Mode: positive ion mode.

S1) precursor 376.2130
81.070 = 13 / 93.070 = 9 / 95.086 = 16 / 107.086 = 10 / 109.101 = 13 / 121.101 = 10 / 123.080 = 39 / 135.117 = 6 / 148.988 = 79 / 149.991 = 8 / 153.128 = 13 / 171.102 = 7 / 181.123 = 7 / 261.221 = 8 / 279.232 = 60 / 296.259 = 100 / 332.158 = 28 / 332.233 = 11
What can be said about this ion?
By mass alone: 171.102 C9H15O3+, 153.128 C10H17O+, 135.117 C10H15+, 123.080 C8H11O+, 121.101 C9H13+, 109.101 C8H13+, 107.086 C8H11+, 95.086 C7H11+, 93.070 C7H9+, 81.070 C6H9+. Formula: undetermined. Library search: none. Observed at 10.4 min.

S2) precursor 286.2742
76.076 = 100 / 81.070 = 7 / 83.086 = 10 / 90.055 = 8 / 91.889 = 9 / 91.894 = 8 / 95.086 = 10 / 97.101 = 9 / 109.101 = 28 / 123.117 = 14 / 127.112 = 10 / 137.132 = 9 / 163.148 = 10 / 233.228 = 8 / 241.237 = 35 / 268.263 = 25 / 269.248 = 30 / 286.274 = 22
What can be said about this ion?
[M+H]+ of C17H35NO2; a weak lead is N-(2-hydroxypropyl)tetradecanamide, CCCCCCCCCCCCCC(=O)NCC(C)O or something close to it. Likely class: Fatty Acyls. Observed at 10.5 min.
Peaks: 286.274 precursor; 269.248 C17H33O2+; 268.263 C17H34NO+; 137.132 C10H17+; 127.112 C8H15O+; 123.117 C9H15+; 109.101 C8H13+; 97.101 C7H13+; 95.086 C7H11+; 90.055 C3H8NO2+; 83.086 C6H11+; 81.070 C6H9+; 76.076 C3H10NO+
Chance of each structure for C17H35NO2 [M+H]+: N-(2-hydroxypropyl)tetradecanamide, CCCCCCCCCCCCCC(=O)NCC(C)O 0.57; not listed 0.43

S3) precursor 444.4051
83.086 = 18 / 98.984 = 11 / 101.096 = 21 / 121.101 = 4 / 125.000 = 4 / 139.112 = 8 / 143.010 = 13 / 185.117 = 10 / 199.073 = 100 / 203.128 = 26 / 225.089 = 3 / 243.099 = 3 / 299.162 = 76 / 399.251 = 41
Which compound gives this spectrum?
The ion is C26H54NO4+. A better scan would help confirm this. Some main peaks are unassigned, so the spectrum may be mixed. Observed at 10.3 min.

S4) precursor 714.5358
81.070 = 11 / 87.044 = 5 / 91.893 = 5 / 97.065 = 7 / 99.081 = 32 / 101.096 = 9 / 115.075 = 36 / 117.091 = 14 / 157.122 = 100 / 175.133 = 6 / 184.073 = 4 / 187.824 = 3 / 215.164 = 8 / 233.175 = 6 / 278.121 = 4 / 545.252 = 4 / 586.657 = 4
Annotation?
Best ion formula, uncertain: C36H76NO12+. Observed at 10.6 min.
Peaks: 233.175 C12H25O4+; 215.164 C12H23O3+; 175.133 C9H19O3+; 157.122 C9H17O2+; 117.091 C6H13O2+; 115.075 C6H11O2+; 101.096 C6H13O+; 99.081 C6H11O+; 97.065 C6H9O+; 87.044 C4H7O2+; 81.070 C6H9+
Chance of each structure for C36H72O12 [M+NH4]+: C=CCOCC(C)OCC(C)OCC(C)OCC(C)OCC(C)OCC(C)OCC(C)OCC(C)OCC(C)OCC(C)OCC(C)O (in silico) 0.17; not listed 0.83

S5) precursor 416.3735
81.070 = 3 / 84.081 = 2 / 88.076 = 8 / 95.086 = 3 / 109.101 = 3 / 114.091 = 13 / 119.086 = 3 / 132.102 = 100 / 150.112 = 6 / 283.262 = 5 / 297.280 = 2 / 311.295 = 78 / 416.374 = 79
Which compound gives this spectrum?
[M+H]+ of C24H49NO4; a weak lead is CCCCCCCCCCCCCCCCCC(=O)OCCN(CCO)CCO or something close to it. Observed at 10.4 min.
Peaks: 416.374 precursor; 311.295 C20H39O2+; 150.112 C6H16NO3+; 132.102 C6H14NO2+; 114.091 C6H12NO+; 88.076 C4H10NO+
Chance of each structure for C24H49NO4 [M+H]+: CCCCCCCCCCCCCCCCCC(=O)OCCN(CCO)CCO 0.64; not listed 0.36

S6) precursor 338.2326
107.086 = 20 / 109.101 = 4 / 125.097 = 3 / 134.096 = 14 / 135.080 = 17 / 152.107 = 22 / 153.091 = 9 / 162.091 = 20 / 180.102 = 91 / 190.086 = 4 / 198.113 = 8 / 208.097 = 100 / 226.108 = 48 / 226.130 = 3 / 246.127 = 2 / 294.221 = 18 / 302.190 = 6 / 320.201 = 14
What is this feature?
C19H32NO4+; most likely C19H31NO4 as [M+H]+. No structure assigned. Observed at 10.5 min.
Peaks: 226.108 C11H16NO4+; 208.097 C11H14NO3+; 198.113 C10H16NO3+; 180.102 C10H14NO2+; 162.091 C10H12NO+; 153.091 C9H13O2+; 152.107 C9H14NO+; 135.080 C9H11O+; 134.096 C9H12N+; 107.086 C8H11+

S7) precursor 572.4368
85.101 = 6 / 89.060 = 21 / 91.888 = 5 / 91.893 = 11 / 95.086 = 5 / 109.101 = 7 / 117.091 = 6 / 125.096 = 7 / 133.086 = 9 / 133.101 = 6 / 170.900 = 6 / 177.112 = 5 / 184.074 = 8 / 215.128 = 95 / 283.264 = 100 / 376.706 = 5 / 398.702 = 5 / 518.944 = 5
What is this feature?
C28H62NO10+; most likely C28H58O10 as [M+NH4]+. No structure assigned. A better scan would help confirm this. Observed at 10.2 min.
Peaks: 283.264 C18H35O2+; 215.128 C11H19O4+; 177.112 C8H17O4+; 133.101 C10H13+; 133.086 C6H13O3+; 125.096 C8H13O+; 117.091 C6H13O2+; 109.101 C8H13+; 95.086 C7H11+; 89.060 C4H9O2+; 85.101 C6H13+
Chance of each structure for C28H58O10 [M+NH4]+: CCCCCCCCCCOCCOCCOCCOCCOCCOCCOCCOCCOCCO 0.42; CC(C)CCCCCCCOCCOCCOCCOCCOCCOCCOCCOCCOCCO 0.04; not listed 0.54

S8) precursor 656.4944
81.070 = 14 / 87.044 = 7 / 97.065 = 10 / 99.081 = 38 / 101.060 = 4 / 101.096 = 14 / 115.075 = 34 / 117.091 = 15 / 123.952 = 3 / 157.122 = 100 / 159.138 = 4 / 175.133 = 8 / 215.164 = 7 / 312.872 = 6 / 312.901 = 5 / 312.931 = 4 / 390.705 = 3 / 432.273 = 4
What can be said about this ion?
C33H70NO11+; most likely C33H66O11 as [M+NH4]+. No structure assigned. Likely class: Organooxygen compounds. Observed at 10.4 min.
Peaks: 215.164 C12H23O3+; 175.133 C9H19O3+; 159.138 C9H19O2+; 157.122 C9H17O2+; 117.091 C6H13O2+; 115.075 C6H11O2+; 101.096 C6H13O+; 101.060 C5H9O2+; 99.081 C6H11O+; 97.065 C6H9O+; 87.044 C4H7O2+; 81.070 C6H9+
Chance of each structure for C33H66O11 [M+NH4]+: C=CCOCC(C)OCC(C)OCC(C)OCC(C)OCC(C)OCC(C)OCC(C)OCC(C)OCC(C)OCC(C)O (in silico) 0.15; C=CCOC(C)COC(C)COC(C)COC(C)COC(C)COC(C)COC(C)COC(C)COC(C)COC(C)CO (in silico) 0.05; not listed 0.80

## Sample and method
Source given for the study: Ocean Environmental Samples
Mass spectrometer: Q Exactive
Run details: method: Q Exactive
Dataset: 220420 EcoHABMBARI0421 EnvMetabOrbi
